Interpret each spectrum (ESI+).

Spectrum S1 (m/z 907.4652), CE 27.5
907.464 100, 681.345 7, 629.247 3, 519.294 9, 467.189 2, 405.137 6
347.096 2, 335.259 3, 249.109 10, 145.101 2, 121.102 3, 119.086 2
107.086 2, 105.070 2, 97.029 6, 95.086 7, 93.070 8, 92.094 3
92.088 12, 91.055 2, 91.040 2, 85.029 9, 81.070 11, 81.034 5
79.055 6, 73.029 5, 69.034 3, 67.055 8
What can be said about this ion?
Ion C45H72NaO17+, likely [M+Na]+ of C45H72O17; structure open. (p = 0.82).
Annotated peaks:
m/z 67.055 C5H7+
m/z 69.034 C4H5O+
m/z 73.029 C3H5O2+
m/z 79.055 C6H7+
m/z 81.034 C5H5O+
m/z 81.070 C6H9+
m/z 85.029 C4H5O2+
m/z 91.040 C3H7O3+
m/z 91.055 C7H7+
m/z 93.070 C7H9+
m/z 95.086 C7H11+
m/z 97.029 C5H5O2+
m/z 105.070 C8H9+
m/z 107.086 C8H11+
m/z 119.086 C9H11+
m/z 121.102 C9H13+
m/z 145.101 C11H13+
m/z 249.109 C12H18NaO4+
m/z 335.259 C21H35O3+
m/z 347.096 C12H20NaO10+
m/z 405.137 C15H26NaO11+
m/z 467.189 C21H32NaO10+
m/z 629.247 C29H41O15+
m/z 681.345 C33H54NaO13+
m/z 907.464 C45H72NaO17+ (precursor)

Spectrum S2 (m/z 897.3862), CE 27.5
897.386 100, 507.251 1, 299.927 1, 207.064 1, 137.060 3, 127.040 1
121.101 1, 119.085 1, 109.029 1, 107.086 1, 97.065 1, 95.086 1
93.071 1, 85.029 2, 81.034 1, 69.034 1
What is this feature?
Fragments with one fitting formula: 137.060 C8H9O2+, 121.101 C9H13+, 109.029 C6H5O2+, 107.086 C8H11+, 85.029 C4H5O2+, 81.034 C5H5O+, 69.034 C4H5O+.

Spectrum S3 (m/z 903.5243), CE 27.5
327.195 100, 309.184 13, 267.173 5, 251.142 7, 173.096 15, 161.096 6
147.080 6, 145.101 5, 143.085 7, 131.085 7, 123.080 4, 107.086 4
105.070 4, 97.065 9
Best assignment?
Fragments with one fitting formula: 161.096 C11H13O+, 143.085 C11H11+, 131.085 C10H11+, 97.065 C6H9O+.

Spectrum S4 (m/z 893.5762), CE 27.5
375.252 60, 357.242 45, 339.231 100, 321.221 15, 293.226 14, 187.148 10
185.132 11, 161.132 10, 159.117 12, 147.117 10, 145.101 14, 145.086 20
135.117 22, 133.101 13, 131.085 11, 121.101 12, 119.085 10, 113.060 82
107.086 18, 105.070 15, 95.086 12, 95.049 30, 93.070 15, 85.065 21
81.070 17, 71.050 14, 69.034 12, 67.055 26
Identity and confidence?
Fragments with one fitting formula: 161.132 C12H17+, 159.117 C12H15+, 147.117 C11H15+, 145.101 C11H13+, 145.086 C7H13O3+, 135.117 C10H15+, 133.101 C10H13+, 131.085 C10H11+, 121.101 C9H13+, 119.085 C9H11+, 113.060 C6H9O2+, 107.086 C8H11+, 105.070 C8H9+, 95.086 C7H11+, 95.049 C6H7O+, 93.070 C7H9+, 85.065 C5H9O+, 81.070 C6H9+, 71.050 C4H7O+.

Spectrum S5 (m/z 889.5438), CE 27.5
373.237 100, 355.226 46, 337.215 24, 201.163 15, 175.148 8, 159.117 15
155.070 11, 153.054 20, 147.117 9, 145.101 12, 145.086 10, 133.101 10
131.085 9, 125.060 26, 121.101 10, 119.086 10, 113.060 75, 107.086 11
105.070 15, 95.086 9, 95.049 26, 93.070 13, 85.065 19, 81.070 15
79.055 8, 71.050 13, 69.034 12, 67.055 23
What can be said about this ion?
Fragments with one fitting formula: 159.117 C12H15+, 155.070 C8H11O3+, 153.054 C8H9O3+, 147.117 C11H15+, 145.101 C11H13+, 145.086 C7H13O3+, 133.101 C10H13+, 131.085 C10H11+, 125.060 C7H9O2+, 121.101 C9H13+, 119.086 C9H11+, 113.060 C6H9O2+, 107.086 C8H11+, 105.070 C8H9+, 95.086 C7H11+, 95.049 C6H7O+, 93.070 C7H9+, 85.065 C5H9O+, 81.070 C6H9+, 79.055 C6H7+, 71.050 C4H7O+.

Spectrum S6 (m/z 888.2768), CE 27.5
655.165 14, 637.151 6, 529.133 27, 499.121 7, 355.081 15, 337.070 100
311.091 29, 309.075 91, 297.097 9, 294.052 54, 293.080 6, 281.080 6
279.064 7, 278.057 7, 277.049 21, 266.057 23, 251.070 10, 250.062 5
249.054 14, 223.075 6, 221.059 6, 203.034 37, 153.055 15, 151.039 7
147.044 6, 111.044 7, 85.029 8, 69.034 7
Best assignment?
Best ion formula, uncertain: C38H50NO23+. (p = 0.59).
Annotated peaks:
m/z 69.034 C4H5O+
m/z 85.029 C4H5O2+
m/z 111.044 C6H7O2+
m/z 147.044 C9H7O2+
m/z 151.039 C8H7O3+
m/z 153.055 C8H9O3+
m/z 203.034 C11H7O4+
m/z 221.059 C15H9O2+
m/z 223.075 C15H11O2+
m/z 249.054 C16H9O3+
m/z 251.070 C16H11O3+
m/z 266.057 C16H10O4+•
m/z 277.049 C17H9O4+
m/z 281.080 C17H13O4+
m/z 294.052 C17H10O5+•
m/z 297.097 C14H17O7+
m/z 309.075 C18H13O5+
m/z 311.091 C18H15O5+
m/z 337.070 C19H13O6+
m/z 355.081 C19H15O7+
m/z 529.133 C26H25O12+

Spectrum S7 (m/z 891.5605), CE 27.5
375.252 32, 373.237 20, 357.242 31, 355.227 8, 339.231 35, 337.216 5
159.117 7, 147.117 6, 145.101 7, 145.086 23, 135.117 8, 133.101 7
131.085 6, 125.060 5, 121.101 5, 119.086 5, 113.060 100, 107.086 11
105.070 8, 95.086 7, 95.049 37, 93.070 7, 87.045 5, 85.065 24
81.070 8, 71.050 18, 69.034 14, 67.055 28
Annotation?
Fragments with one fitting formula: 159.117 C12H15+, 147.117 C11H15+, 145.101 C11H13+, 145.086 C7H13O3+, 135.117 C10H15+, 133.101 C10H13+, 131.085 C10H11+, 125.060 C7H9O2+, 121.101 C9H13+, 119.086 C9H11+, 113.060 C6H9O2+, 107.086 C8H11+, 105.070 C8H9+, 95.086 C7H11+, 95.049 C6H7O+, 93.070 C7H9+, 87.045 C4H7O2+, 85.065 C5H9O+, 81.070 C6H9+.

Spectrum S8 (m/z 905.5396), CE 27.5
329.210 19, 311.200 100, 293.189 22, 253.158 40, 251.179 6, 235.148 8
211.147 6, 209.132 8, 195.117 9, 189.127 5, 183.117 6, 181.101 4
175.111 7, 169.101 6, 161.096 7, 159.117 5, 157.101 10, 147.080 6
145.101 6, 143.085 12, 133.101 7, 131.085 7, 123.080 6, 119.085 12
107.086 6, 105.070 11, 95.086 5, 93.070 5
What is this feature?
Fragments with one fitting formula: 161.096 C11H13O+, 157.101 C12H13+, 145.101 C11H13+, 143.085 C11H11+, 133.101 C10H13+, 131.085 C10H11+, 123.080 C8H11O+, 119.085 C9H11+, 107.086 C8H11+, 105.070 C8H9+, 93.070 C7H9+.

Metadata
Species named by the depositors: Crataegus pinnatifida
Acquired on: Q Exactive
Study: Reference metabolome of Crataegus pinnatifida, several tissues, redundant spectra removed
